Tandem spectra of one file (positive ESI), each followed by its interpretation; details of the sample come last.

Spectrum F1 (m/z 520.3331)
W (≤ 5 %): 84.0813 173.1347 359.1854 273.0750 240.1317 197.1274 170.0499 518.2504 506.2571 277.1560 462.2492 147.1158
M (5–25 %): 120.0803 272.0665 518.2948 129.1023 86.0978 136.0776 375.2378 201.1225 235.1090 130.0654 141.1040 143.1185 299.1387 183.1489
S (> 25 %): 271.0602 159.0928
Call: Composition C22H50NO12+; not identified further. A better scan would help confirm this. Eluted at 3.8 min.

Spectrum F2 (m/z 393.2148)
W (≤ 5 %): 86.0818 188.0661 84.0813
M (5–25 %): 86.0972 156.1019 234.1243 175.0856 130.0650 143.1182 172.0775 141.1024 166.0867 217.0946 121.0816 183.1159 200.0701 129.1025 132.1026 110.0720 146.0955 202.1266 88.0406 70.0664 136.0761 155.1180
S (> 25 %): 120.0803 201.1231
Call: Likely formula C19H28N4O5 ([M+H]+, ion C19H29N4O5+). Class: Polypeptides. (p = 0.97). Eluted at 3.8 min.
Structure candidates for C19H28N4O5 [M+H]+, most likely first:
- Asn-Phe-Leu, CC(C)CC(NC(=O)C(Cc1ccccc1)NC(=O)C(N)CC(N)=O)C(=O)O, p=30%
- Asn-Phe-Ile, CCC(C)C(NC(=O)C(Cc1ccccc1)NC(=O)C(N)CC(N)=O)C(=O)O, p=9%
- something else, p=61%
Peak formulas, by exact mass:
- 70.0664 C4H8N+
- 84.0813 C5H10N+
- 86.0972 C5H12N+
- 88.0406 C3H6NO2+
- 110.0720 C5H8N3+
- 120.0803 C8H10N+
- 129.1025 C6H13N2O+
- 130.0650 C9H8N+
- 132.1026 C6H14NO2+
- 136.0761 C8H10NO+
- 141.1024 C7H13N2O+
- 143.1182 C7H15N2O+
- 155.1180 C8H15N2O+
- 156.1019 C8H14NO2+
- 166.0867 C9H12NO2+
- 183.1159 C14H15+
- 188.0661 C6H10N3O4+
- 200.0701 C12H10NO2+
- 201.1231 C9H17N2O3+
- 217.0946 C7H13N4O4+
- 234.1243 C12H16N3O2+

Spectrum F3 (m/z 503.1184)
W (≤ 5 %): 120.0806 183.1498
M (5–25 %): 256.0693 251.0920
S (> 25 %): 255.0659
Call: [M+H]+ of C24H22O12; probably Malonyldaidzin, O=C(O)CC(=O)OCC1OC(Oc2ccc3c(=O)c(-c4ccc(O)cc4)coc3c2)C(O)C(O)C1O or a near isomer. Class: Isoflavonoids. (p = 0.83). Eluted at 3.8 min.
Structure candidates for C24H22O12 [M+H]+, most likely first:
- Malonyldaidzin, O=C(O)CC(=O)OCC1OC(Oc2ccc3c(=O)c(-c4ccc(O)cc4)coc3c2)C(O)C(O)C1O, p=28%
- something else, p=72%
Peak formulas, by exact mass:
- 251.0920 C13H15O5+
- 255.0659 C15H11O4+

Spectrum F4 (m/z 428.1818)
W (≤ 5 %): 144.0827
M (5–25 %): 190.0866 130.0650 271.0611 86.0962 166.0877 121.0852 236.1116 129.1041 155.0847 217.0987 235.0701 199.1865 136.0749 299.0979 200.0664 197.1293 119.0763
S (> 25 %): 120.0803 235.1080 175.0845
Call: [M+H]+ of C22H25N3O6; probably Asp-Phe-Phe, NC(CC(=O)O)C(=O)NC(Cc1ccccc1)C(=O)NC(Cc1ccccc1)C(=O)O or a near isomer. Class: Polypeptides. (p = 0.72). Eluted at 4.0 min.
Structure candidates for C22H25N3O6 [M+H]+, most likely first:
- Asp-Phe-Phe, NC(CC(=O)O)C(=O)NC(Cc1ccccc1)C(=O)NC(Cc1ccccc1)C(=O)O, p=72%
- something else, p=28%
Peak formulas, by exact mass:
- 86.0962 C5H12N+
- 120.0803 C8H10N+
- 130.0650 C9H8N+
- 136.0749 C8H10NO+
- 155.0847 C12H11+
- 166.0877 C9H12NO2+
- 190.0866 C11H12NO2+
- 197.1293 C10H17N2O2+
- 200.0664 C7H10N3O4+
- 217.0987 C12H13N2O2+
- 235.0701 C11H11N2O4+
- 235.1080 C12H15N2O3+
- 271.0611 C15H11O5+

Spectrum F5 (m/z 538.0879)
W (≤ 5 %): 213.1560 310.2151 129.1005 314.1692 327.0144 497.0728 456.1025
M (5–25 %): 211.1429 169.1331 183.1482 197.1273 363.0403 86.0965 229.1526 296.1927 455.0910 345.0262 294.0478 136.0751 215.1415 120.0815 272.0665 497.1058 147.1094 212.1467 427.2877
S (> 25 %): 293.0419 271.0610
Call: Small ions: 120.0815 C8H10N+, 86.0965 C5H12N+. Eluted at 4.2 min.

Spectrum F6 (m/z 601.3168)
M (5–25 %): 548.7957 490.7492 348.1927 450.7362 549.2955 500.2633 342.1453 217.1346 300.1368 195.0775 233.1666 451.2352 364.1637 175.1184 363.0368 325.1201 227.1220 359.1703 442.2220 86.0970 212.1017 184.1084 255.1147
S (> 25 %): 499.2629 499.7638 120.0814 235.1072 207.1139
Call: Small ions: 120.0814 C8H10N+, 86.0970 C5H12N+. Eluted at 4.3 min.

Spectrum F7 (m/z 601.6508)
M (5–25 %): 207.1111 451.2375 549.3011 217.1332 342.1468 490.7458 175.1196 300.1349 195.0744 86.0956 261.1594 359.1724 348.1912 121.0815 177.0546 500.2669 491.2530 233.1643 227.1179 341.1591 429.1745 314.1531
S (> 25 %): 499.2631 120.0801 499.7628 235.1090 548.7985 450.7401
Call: Small ions: 86.0956 C5H12N+. Eluted at 4.3 min.

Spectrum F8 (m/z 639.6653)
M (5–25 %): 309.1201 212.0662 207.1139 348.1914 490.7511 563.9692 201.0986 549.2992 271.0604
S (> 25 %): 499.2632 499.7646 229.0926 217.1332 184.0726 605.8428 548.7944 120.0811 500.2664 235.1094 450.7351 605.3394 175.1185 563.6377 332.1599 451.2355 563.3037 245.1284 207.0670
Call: Small ions: 120.0811 C8H10N+. Eluted at 4.3 min.

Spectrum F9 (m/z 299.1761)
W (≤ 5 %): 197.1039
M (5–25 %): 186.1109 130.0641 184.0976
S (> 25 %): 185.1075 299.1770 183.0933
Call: Tentative composition C18H23N2O2+. (p = 0.61). Eluted at 4.7 min.
Peak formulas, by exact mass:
- 183.0933 C12H11N2+
- 185.1075 C12H13N2+
- 299.1770 C18H23N2O2+ (precursor)

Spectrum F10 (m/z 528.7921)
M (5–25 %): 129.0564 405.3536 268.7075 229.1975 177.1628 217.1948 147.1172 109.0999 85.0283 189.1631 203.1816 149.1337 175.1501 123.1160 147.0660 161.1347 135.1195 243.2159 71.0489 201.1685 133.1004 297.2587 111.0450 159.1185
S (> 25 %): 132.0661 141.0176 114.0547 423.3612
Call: Small ions: 149.1337 C11H17+, 147.1172 C11H15+, 132.0661 C5H10NO3+, 111.0450 C6H7O2+, 85.0283 C4H5O2+. Eluted at 4.8 min.

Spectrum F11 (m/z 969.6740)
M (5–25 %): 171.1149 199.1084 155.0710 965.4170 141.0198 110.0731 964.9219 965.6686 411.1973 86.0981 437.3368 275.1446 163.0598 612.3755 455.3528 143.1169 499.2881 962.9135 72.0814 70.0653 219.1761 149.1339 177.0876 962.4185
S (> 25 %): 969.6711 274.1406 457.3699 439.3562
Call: Small ions: 149.1339 C11H17+, 72.0814 C4H10N+, 70.0653 C4H8N+. Eluted at 5.1 min.

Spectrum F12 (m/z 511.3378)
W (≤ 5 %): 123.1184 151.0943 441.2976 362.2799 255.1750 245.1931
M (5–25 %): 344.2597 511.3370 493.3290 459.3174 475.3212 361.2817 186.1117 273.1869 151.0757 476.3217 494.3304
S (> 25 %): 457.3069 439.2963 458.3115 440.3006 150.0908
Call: Likely formula C27H46N2O7 ([M+H]+, ion C27H47N2O7+). (p = 0.74). Eluted at 5.3 min.
Peak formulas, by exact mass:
- 123.1184 C9H15+
- 150.0908 C9H12NO+
- 151.0757 C9H11O2+
- 186.1117 C9H16NO3+
- 255.1750 C18H23O+
- 273.1869 C18H25O2+
- 344.2597 C22H34NO2+
- 439.2963 C27H39N2O3+ (H8O4 lost)
- 441.2976 C23H41N2O6+ (C4H6O lost)
- 457.3069 C27H41N2O4+ (3 H2O lost)
- 475.3212 C27H43N2O5+ (2 H2O lost)
- 493.3290 C27H45N2O6+ (H2O lost)
- 511.3370 C27H47N2O7+ (precursor)

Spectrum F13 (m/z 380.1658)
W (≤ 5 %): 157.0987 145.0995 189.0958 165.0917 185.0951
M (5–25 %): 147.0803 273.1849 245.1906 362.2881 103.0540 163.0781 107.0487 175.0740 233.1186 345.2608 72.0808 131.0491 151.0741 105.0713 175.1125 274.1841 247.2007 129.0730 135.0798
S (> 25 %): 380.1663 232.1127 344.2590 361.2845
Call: Small ions: 105.0713 C8H9+, 103.0540 C8H7+, 72.0808 C4H10N+. Eluted at 5.3 min.

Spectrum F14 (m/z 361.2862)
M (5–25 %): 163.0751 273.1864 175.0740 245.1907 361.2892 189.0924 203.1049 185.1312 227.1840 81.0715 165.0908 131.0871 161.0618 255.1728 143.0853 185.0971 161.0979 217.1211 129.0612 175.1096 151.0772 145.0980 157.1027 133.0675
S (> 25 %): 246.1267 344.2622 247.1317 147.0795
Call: Composition C22H37N2O2+; not identified further. A better scan would help confirm this. Eluted at 5.4 min.

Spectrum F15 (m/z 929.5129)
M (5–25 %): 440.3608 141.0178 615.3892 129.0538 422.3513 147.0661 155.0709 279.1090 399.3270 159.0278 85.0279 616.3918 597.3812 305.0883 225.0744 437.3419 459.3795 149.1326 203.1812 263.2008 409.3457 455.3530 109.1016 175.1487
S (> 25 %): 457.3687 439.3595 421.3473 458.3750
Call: Likely formula C47H76O18 ([M+H]+, ion C47H77O18+). Class: Prenol lipids. (p = 0.96). Eluted at 5.5 min.
Structure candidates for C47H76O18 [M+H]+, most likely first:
- CC1OC(OC2C(OC3C(OC4CCC5(C)C(CCC6(C)C5CC=C5C7CC(C)(CO)CC(O)C7(C)CCC56C)C4(C)CO)OC(C(=O)O)C(O)C3O)OCC(O)C2O)C(O)C(O)C1O, p=28%
- CC1OC(OC2C(OC3C(OC4CCC5(C)C(CCC6(C)C5CC=C5C7CC(C)(C)C(O)C(O)C7(C)CCC56C)C4(C)CO)OC(C(=O)O)C(O)C3O)OCC(O)C2O)C(O)C(O)C1O, p=3%
- something else, p=69%
Peak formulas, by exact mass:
- 85.0279 C4H5O2+
- 109.1016 C8H13+
- 129.0538 C6H9O3+
- 141.0178 C6H5O4+
- 147.0661 C6H11O4+
- 149.1326 C11H17+
- 155.0709 C8H11O3+
- 175.1487 C13H19+
- 203.1812 C15H23+
- 263.2008 C17H27O2+
- 279.1090 C11H19O8+
- 305.0883 C12H17O9+
- 399.3270 C27H43O2+
- 409.3457 C29H45O+
- 421.3473 C30H45O+
- 437.3419 C30H45O2+
- 439.3595 C30H47O2+
- 455.3530 C30H47O3+
- 457.3687 C30H49O3+
- 615.3892 C36H55O8+

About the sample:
Source given for the study: food metagenome
MS platform: maXis
Material: food
Method: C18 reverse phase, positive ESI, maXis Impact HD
Extract: ethanol-water
Study: GFOP - Food - Plate1-26;28
Accession: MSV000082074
